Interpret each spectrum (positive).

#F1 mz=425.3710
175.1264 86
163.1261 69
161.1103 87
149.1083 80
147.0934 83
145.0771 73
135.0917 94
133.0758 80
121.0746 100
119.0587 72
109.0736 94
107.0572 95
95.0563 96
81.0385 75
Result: Low-mass fragments fit 135.0917 C8H11N2+, 133.0758 C8H9N2+. It comes off at 5.7 min.

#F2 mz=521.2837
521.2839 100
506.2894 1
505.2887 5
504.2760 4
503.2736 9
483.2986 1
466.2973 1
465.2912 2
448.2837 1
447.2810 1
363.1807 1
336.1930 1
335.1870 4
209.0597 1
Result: Mass differences fit H2O to 503.2736, C2H2O3 to 447.2810. It comes off at 5.4 min.

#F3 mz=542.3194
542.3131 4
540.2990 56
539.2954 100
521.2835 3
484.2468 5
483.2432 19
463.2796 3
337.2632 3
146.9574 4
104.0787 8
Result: Mass differences fit C3H9N to 483.2432. Ranked ion formulas (unconfirmed): C24H48NO12+ (76% of fragment height). The first would be C24H44O12 as [M+NH4]+. It comes off at 4.9 min.

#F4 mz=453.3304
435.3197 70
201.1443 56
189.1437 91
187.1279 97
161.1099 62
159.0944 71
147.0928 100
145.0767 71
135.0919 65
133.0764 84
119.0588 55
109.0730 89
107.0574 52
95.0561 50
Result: Mass differences fit H2O to 435.3197. Low-mass fragments fit 135.0919 C8H11N2+, 133.0764 C8H9N2+. It comes off at 5.5 min.

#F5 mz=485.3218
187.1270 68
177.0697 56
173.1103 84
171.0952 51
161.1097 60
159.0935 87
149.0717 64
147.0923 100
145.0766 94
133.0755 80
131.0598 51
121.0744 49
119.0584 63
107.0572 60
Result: Low-mass fragments fit 133.0755 C8H9N2+, 131.0598 C8H7N2+. It comes off at 5.5 min.

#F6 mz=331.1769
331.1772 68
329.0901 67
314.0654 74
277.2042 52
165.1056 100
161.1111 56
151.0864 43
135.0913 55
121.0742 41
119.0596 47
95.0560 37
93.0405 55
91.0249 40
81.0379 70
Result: Low-mass fragments fit 135.0913 C8H11N2+, 119.0596 C7H7N2+. It comes off at 4.6 min.

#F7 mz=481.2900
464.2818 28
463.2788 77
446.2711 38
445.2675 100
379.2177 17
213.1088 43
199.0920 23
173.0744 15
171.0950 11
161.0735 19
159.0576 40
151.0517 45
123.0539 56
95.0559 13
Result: Mass differences fit H2O to 463.2788, 2 H2O to 445.2675. It comes off at 5.3 min.

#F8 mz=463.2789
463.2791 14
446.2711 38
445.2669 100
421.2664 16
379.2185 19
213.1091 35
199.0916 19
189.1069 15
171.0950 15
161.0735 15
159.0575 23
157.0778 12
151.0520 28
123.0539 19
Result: Mass differences fit H2O to 445.2669, C2H2O to 421.2664. It comes off at 4.7 min.

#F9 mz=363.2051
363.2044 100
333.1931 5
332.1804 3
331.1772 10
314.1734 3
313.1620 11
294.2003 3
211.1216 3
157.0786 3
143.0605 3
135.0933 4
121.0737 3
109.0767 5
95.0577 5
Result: Mass differences fit CH2O to 333.1931, CH4O to 331.1772. Low-mass fragments fit 143.0605 C9H7N2+, 109.0767 C6H9N2+. It comes off at 4.7 min.

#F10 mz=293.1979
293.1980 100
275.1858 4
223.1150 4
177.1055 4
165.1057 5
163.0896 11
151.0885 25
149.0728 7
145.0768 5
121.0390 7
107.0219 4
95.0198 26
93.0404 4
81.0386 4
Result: Mass differences fit H2O to 275.1858. It comes off at 4.8 min.

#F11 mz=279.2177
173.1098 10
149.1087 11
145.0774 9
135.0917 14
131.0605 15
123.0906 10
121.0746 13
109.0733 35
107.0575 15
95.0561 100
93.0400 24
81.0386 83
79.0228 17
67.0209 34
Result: Low-mass fragments fit 135.0917 C8H11N2+. It comes off at 5.0 min.

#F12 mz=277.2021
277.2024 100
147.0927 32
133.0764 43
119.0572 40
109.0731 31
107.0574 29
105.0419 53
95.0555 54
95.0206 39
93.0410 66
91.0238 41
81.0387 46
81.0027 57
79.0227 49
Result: Low-mass fragments fit 133.0764 C8H9N2+. It comes off at 5.3 min.

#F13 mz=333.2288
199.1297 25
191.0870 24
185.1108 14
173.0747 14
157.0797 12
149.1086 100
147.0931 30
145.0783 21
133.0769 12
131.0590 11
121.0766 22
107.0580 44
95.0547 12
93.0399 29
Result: Not annotated. It comes off at 5.7 min.

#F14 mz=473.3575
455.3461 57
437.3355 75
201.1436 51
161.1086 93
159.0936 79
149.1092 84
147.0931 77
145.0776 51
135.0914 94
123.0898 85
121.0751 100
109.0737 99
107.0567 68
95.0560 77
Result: Mass differences fit H2O to 455.3461, 2 H2O to 437.3355. Low-mass fragments fit 135.0914 C8H11N2+. It comes off at 5.6 min.

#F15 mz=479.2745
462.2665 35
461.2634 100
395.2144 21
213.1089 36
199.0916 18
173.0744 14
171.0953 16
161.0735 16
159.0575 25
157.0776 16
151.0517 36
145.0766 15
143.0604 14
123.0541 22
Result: Mass differences fit H2O to 461.2634. Low-mass fragments fit 143.0604 C9H7N2+. It comes off at 4.6 min.

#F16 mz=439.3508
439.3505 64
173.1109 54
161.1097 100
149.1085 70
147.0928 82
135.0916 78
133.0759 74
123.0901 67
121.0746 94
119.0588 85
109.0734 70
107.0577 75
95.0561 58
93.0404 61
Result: Low-mass fragments fit 135.0916 C8H11N2+, 133.0759 C8H9N2+. It comes off at 5.6 min.

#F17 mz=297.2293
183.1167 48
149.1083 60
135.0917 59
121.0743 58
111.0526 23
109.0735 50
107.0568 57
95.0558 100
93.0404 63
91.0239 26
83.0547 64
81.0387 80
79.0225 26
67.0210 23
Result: Low-mass fragments fit 135.0917 C8H11N2+. It comes off at 5.3 min.

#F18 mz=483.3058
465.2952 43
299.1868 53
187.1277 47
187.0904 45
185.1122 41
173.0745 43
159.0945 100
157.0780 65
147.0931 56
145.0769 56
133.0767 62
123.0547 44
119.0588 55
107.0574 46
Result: Mass differences fit H2O to 465.2952. It comes off at 5.0 min.

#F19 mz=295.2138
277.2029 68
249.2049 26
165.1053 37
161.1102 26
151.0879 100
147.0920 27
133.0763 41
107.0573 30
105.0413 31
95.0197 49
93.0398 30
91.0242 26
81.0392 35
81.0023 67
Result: Mass differences fit H2O to 277.2029. Low-mass fragments fit 147.0920 C9H11N2+, 133.0763 C8H9N2+. It comes off at 5.2 min.

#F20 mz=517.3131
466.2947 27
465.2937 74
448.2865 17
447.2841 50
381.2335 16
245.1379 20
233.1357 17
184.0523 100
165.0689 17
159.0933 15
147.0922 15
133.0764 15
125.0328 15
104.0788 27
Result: Low-mass fragments fit 133.0764 C8H9N2+. It comes off at 4.9 min.

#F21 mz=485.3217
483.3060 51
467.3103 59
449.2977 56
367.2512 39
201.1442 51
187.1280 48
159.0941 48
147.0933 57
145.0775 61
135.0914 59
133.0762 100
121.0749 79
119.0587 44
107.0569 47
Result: Mass differences fit H2O to 467.3103, 2 H2O to 449.2977. Low-mass fragments fit 135.0914 C8H11N2+, 133.0762 C8H9N2+. It comes off at 4.7 min.

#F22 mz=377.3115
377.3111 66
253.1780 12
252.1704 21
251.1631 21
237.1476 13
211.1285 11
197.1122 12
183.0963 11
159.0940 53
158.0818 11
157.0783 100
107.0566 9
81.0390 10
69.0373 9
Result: Unknown. It comes off at 5.2 min.

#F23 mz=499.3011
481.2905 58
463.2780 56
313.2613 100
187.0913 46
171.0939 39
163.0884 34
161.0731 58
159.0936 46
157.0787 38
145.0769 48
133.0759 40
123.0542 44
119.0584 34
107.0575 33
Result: Mass differences fit H2O to 481.2905, 2 H2O to 463.2780. Low-mass fragments fit 133.0759 C8H9N2+. It comes off at 4.9 min.

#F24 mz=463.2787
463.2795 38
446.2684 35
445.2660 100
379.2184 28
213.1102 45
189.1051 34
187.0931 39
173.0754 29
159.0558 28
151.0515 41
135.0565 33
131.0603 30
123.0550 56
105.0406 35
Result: Mass differences fit H2O to 445.2660. Low-mass fragments fit 131.0603 C8H7N2+. It comes off at 5.3 min.

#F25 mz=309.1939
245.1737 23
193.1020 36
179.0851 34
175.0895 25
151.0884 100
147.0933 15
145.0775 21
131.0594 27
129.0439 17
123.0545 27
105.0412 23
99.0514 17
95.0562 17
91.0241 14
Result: Low-mass fragments fit 129.0439 C8H5N2+. It comes off at 4.6 min.

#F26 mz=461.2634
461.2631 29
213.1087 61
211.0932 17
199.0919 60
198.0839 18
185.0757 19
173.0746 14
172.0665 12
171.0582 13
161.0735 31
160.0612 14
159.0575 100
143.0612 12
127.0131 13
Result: Not annotated. It comes off at 4.8 min.

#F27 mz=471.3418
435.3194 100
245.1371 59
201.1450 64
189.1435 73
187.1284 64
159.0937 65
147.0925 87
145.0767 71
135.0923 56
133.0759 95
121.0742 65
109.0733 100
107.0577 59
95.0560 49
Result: Mass differences fit 2 H2O to 435.3194. Low-mass fragments fit 133.0759 C8H9N2+. It comes off at 5.5 min.

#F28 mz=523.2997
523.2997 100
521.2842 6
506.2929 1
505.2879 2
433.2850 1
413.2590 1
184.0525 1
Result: Mass differences fit H2O to 505.2879. Ranked ion formulas (unconfirmed): C32H44O4P+ (100% of fragment height). It comes off at 5.1 min.

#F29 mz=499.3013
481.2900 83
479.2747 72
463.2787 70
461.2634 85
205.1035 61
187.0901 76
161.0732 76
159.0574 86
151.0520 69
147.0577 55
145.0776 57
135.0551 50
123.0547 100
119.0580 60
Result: Mass differences fit H2O to 481.2900, 2 H2O to 463.2787. It comes off at 4.5 min.

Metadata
Organism: Tricholoma inamoenum
Instrument: impact HD
Extract: methanol
Setting: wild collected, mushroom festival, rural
Material: mushroom fruiting body tissue
Data set: Mount Pisgah Mushrooms 2019 Samples
Repository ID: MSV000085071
